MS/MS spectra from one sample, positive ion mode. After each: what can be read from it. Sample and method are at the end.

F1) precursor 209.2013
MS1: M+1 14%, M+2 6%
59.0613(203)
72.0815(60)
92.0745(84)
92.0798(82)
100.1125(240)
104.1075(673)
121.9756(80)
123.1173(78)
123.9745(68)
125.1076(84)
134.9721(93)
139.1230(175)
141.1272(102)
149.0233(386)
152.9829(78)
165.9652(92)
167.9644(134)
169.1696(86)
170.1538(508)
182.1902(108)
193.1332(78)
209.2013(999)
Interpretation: Tentative composition C13H25N2+. The call may need more than this one scan. Much of the strong signal is not assigned to this ion. It comes off at 658 s. Collision energy 30.

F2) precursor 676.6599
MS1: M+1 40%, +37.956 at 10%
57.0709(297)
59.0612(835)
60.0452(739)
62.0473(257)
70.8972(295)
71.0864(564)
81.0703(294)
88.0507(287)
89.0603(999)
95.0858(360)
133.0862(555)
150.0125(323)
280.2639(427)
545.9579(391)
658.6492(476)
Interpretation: Tentatively the lipid Cer 44:1;O3 (C44H87NO4, [M+H-H2O]+). Estimated probability 0.51. It comes off at 660 s. Collision energy 30.
Fragment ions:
- 280.2639 C18H34NO+
- 95.0858 C7H11+
- 81.0703 C6H9+
- 71.0864 C5H11+
- 60.0452 C2H6NO+
- 57.0709 C4H9+

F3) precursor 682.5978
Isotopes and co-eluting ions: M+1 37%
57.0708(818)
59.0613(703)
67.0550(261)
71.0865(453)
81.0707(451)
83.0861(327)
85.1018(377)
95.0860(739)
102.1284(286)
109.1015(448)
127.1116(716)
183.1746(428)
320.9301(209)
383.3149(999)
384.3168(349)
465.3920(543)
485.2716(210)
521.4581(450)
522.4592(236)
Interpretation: Composition C41H80NO6+; not identified further. Likely class: Glycerolipids. Estimated probability 1.00. It comes off at 659 s. Collision energy 30.
Fragment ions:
- 521.4581 C33H61O4+
- 183.1746 C12H23O+
- 127.1116 C8H15O+
- 109.1015 C8H13+
- 95.0860 C7H11+
- 85.1018 C6H13+
- 83.0861 C6H11+
- 81.0707 C6H9+
- 71.0865 C5H11+
- 67.0550 C5H7+
- 57.0708 C4H9+

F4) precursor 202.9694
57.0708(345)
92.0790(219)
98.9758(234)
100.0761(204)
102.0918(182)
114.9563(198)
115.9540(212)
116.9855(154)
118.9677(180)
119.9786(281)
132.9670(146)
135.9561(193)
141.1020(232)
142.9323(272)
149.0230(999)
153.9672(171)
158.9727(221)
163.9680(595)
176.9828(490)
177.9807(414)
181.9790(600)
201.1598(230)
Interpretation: Unknown. The spectrum may be mixed. It comes off at 660 s. Collision energy 30.

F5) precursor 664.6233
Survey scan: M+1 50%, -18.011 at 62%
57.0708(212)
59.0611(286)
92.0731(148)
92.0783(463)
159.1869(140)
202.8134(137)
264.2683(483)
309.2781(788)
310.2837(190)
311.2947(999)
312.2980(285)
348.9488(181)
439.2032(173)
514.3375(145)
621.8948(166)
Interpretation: Tentative composition C42H82NO4+. This scan alone may not settle the call. It comes off at 658 s. Collision energy 30.

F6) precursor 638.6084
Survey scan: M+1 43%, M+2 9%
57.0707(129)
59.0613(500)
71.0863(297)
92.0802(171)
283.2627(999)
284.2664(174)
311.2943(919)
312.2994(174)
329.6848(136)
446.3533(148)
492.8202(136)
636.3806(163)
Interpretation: Tentative composition C40H80NO4+. This scan alone may not settle the call. It comes off at 656 s. Collision energy 30.

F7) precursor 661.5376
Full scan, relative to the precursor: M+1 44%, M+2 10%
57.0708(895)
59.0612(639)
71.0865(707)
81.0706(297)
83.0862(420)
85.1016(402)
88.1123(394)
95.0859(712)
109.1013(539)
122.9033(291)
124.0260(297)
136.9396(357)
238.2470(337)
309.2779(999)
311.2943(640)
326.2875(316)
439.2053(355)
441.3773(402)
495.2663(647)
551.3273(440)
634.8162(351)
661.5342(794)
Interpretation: Low-mass fragments fit 109.1013 C8H13+, 95.0859 C7H11+, 88.1123 C5H14N+, 85.1016 C6H13+, 83.0862 C6H11+, 81.0706 C6H9+. It comes off at 658 s. Collision energy 30.

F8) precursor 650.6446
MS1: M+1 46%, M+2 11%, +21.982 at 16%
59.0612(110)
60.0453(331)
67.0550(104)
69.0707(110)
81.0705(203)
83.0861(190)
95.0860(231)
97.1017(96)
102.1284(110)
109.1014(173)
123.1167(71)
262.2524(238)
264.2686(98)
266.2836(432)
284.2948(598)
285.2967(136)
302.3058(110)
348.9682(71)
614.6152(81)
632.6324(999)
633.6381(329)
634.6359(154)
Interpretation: Composition C42H84NO3+; not identified further. It comes off at 657 s. Collision energy 30.

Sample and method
Organism or sample type: Homo sapiens
Mass spectrometer: Thermo Q Exactive Orbitrap
Study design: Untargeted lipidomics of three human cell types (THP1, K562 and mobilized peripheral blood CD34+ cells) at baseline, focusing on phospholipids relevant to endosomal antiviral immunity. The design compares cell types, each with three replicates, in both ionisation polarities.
This injection: genotype: IFITM3 overexpression; material: cultured cells; strain: K562; group: K562 Oe-IFITM3; chromatography: Reversed phase; ACQUITY UPLC HSS T3 (150 x 2.1mm,1.8um)
Data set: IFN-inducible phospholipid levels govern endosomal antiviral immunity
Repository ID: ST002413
